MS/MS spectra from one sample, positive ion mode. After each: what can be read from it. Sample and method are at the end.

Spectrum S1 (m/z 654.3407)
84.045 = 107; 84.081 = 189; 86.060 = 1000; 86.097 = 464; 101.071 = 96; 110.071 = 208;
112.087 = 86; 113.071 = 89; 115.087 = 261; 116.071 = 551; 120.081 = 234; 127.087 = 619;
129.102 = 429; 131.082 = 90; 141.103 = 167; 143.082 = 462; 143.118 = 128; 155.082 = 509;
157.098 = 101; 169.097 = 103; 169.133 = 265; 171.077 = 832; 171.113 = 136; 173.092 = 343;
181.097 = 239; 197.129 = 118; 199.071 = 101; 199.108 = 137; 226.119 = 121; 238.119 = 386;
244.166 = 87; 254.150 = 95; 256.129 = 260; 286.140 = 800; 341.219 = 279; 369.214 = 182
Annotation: Low-mass fragments fit 173.092 C7H13N2O3+, 155.082 C7H11N2O2+, 143.118 C7H15N2O+, 141.103 C7H13N2O+, 131.082 C5H11N2O2+, 129.102 C6H13N2O+, 120.081 C8H10N+, 116.071 C5H10NO2+, 115.087 C5H11N2O+, 113.071 C5H9N2O+, 101.071 C4H9N2O+, 86.097 C5H12N+, 86.060 C4H8NO+, 84.081 C5H10N+, 84.045 C4H6NO+. No confident formula. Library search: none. Observed at 1.9 min.

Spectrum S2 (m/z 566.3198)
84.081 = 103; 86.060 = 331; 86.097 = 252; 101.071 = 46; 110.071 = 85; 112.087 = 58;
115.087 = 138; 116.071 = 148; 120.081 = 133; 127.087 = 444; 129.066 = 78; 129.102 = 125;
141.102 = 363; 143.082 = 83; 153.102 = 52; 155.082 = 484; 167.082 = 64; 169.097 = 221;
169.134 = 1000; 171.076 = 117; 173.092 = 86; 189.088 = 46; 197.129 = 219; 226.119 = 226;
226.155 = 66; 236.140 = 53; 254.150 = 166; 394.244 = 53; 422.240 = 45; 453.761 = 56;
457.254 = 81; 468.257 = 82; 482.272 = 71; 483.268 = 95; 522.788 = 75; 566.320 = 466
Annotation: Low-mass fragments fit 173.092 C7H13N2O3+, 171.076 C7H11N2O3+, 155.082 C7H11N2O2+, 153.102 C8H13N2O+, 143.082 C6H11N2O2+, 141.102 C7H13N2O+, 129.066 C5H9N2O2+, 127.087 C6H11N2O+, 120.081 C8H10N+, 116.071 C5H10NO2+, 115.087 C5H11N2O+, 86.097 C5H12N+, 86.060 C4H8NO+, 84.081 C5H10N+. No confident formula. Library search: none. Observed at 1.9 min.

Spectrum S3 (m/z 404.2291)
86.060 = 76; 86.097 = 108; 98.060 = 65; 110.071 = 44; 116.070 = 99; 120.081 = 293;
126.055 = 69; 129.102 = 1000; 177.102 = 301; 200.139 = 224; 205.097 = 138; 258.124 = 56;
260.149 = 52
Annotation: Low-mass fragments fit 126.055 C6H8NO2+, 120.081 C8H10N+, 116.070 C5H10NO2+, 86.097 C5H12N+, 86.060 C4H8NO+. No confident formula. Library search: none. Observed at 2.0 min.

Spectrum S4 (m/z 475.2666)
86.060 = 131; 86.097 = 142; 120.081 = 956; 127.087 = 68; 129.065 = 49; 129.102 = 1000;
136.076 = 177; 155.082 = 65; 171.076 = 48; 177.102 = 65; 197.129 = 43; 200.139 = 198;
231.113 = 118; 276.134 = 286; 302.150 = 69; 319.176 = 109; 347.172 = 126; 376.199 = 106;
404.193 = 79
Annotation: Best ion formula, uncertain: C23H35N6O5+. Observed at 2.0 min.
Peak assignments: 86.060 = C4H8NO+ | 86.097 = C5H12N+ | 120.081 = C8H10N+ | 127.087 = C6H11N2O+ | 129.065 = C5H9N2O2+ | 129.102 = C6H13N2O+ | 136.076 = C8H10NO+ | 155.082 = C7H11N2O2+ | 171.076 = C7H11N2O3+ | 177.102 = C10H13N2O+ | 197.129 = C10H17N2O2+ | 200.139 = C9H18N3O2+ | 231.113 = C13H15N2O2+ | 276.134 = C14H18N3O3+ (C9H17N3O2 lost) | 302.150 = C16H20N3O3+ (C7H15N3O2 lost) | 319.176 = C16H23N4O3+ (C7H12N2O2 lost) | 347.172 = C17H23N4O4+ (C6H12N2O lost) | 376.199 = C18H26N5O4+ (C5H9NO lost) | 404.193 = C19H26N5O5+ (C4H9N lost)

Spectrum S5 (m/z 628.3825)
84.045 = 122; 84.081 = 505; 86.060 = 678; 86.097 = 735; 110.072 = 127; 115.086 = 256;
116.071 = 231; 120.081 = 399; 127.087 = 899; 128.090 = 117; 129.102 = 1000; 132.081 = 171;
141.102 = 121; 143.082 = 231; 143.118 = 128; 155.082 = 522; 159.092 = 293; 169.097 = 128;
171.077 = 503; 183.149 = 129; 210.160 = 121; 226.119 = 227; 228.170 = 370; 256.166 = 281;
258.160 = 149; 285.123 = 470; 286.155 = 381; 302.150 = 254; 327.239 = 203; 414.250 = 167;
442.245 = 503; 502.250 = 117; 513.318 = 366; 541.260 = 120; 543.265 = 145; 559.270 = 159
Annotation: Low-mass fragments fit 171.077 C7H11N2O3+, 159.092 C10H11N2+, 143.118 C7H15N2O+, 132.081 C9H10N+, 127.087 C6H11N2O+, 120.081 C8H10N+, 116.071 C5H10NO2+, 115.086 C5H11N2O+, 86.097 C5H12N+, 86.060 C4H8NO+, 84.081 C5H10N+, 84.045 C4H6NO+. No confident formula. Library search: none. Observed at 2.2 min.

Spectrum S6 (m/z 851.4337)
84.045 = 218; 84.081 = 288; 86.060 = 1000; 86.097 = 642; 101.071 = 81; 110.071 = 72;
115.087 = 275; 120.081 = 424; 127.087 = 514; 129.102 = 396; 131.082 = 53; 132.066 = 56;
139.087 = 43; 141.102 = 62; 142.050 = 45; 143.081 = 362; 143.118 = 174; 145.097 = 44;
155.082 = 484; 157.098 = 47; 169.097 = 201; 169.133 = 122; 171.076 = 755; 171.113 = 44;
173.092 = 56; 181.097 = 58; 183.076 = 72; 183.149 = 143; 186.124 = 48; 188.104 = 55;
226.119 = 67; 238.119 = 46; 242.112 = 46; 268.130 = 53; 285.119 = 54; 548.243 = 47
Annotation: Low-mass fragments fit 171.076 C7H11N2O3+, 155.082 C7H11N2O2+, 143.081 C6H11N2O2+, 141.102 C7H13N2O+, 132.066 C5H10NO3+, 131.082 C5H11N2O2+, 120.081 C8H10N+, 115.087 C5H11N2O+, 101.071 C4H9N2O+, 86.097 C5H12N+, 86.060 C4H8NO+, 84.081 C5H10N+, 84.045 C4H6NO+. No confident formula. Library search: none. Observed at 2.2 min.

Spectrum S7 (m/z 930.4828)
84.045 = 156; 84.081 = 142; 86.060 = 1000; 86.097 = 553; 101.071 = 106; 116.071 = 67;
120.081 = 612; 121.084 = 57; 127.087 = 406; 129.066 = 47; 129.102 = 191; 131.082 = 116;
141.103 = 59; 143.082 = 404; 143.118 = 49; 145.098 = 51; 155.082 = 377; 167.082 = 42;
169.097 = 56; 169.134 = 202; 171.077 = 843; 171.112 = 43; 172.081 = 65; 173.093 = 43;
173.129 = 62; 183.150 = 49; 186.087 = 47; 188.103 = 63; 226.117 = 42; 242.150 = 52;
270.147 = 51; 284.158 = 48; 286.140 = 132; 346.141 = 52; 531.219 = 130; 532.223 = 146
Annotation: Low-mass fragments fit 171.077 C7H11N2O3+, 143.082 C6H11N2O2+, 141.103 C7H13N2O+, 131.082 C5H11N2O2+, 129.102 C6H13N2O+, 120.081 C8H10N+, 116.071 C5H10NO2+, 101.071 C4H9N2O+, 86.097 C5H12N+, 86.060 C4H8NO+, 84.081 C5H10N+, 84.045 C4H6NO+. No confident formula. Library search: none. Observed at 2.4 min.

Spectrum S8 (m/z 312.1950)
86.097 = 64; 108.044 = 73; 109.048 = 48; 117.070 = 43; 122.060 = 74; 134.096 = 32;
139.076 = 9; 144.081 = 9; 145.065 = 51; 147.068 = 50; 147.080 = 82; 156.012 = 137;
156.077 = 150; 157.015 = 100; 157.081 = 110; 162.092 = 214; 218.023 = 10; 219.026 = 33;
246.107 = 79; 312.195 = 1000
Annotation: Low-mass fragments fit 134.096 C9H12N+, 122.060 C7H8NO+, 117.070 C9H9+, 86.097 C5H12N+. Formula candidates: C12H30N3O4S+, score 0.09. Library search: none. Observed at 2.9 min.

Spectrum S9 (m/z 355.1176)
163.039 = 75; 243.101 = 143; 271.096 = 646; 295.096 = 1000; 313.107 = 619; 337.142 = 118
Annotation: Likely Triacetyl resveratrol, CC(=O)Oc1ccc(C=Cc2cc(OC(C)=O)cc(OC(C)=O)c2)cc1 (C20H18O6, [M+H]+). Likely class: Stilbenes. Observed at 3.9 min.
Peak assignments: 163.039 = C9H7O3+ (C11H12O3 lost) | 243.101 = C15H15O3+ (C5H4O3 lost) | 271.096 = C16H15O4+ (C4H4O2 lost) | 295.096 = C18H15O4+ (C2H4O2 lost) | 313.107 = C18H17O5+ (C2H2O lost)
Ranked candidates for C20H18O6 [M+H]+: Triacetyl resveratrol, CC(=O)Oc1ccc(C=Cc2cc(OC(C)=O)cc(OC(C)=O)c2)cc1: 0.87 | other: 0.13

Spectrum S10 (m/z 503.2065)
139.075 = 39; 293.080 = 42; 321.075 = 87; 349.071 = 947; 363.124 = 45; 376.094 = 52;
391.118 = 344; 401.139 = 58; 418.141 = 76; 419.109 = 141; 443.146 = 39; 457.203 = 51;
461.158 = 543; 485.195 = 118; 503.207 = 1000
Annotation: Best ion formula, uncertain: C30H31O7+. Observed at 5.7 min.
Peak assignments: 139.075 = C8H11O2+ | 293.080 = C18H13O4+ | 321.075 = C19H13O5+ (C11H18O2 lost) | 349.071 = C20H13O6+ (C10H18O lost) | 363.124 = C22H19O5+ (C8H12O2 lost) | 391.118 = C23H19O6+ (C7H12O lost) | 401.139 = C25H21O5+ (C5H10O2 lost) | 457.203 = C29H29O5+ (CH2O2 lost) | 461.158 = C27H25O7+ (C3H6 lost) | 485.195 = C30H29O6+ (H2O lost) | 503.207 = C30H31O7+ precursor

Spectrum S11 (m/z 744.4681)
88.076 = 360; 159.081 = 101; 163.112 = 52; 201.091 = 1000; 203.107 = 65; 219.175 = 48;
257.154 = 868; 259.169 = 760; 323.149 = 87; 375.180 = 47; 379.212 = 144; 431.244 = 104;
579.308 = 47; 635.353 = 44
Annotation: Low-mass fragments fit 163.112 C11H15O+, 88.076 C4H10NO+. Formula candidates: C42H66NO10+, score 0.33. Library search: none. Observed at 6.4 min.

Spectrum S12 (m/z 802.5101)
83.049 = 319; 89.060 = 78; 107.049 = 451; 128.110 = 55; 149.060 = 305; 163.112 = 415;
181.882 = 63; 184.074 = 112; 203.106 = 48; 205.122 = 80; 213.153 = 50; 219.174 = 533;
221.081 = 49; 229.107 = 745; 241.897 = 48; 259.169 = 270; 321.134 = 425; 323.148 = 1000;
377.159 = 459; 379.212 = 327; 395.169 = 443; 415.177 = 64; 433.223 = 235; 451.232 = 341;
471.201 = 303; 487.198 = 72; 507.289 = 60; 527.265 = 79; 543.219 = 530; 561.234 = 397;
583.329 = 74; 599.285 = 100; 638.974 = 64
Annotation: Low-mass fragments fit 163.112 C11H15O+, 107.049 C7H7O+, 89.060 C4H9O2+, 83.049 C5H7O+. No confident formula. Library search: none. Observed at 6.8 min.

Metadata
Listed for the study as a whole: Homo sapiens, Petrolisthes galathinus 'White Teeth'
Mass spectrometer: Q Exactive
Method: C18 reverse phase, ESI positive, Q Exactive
Extract: methanol-water (1:1)
Project: phase2 1000 teeth
Accession: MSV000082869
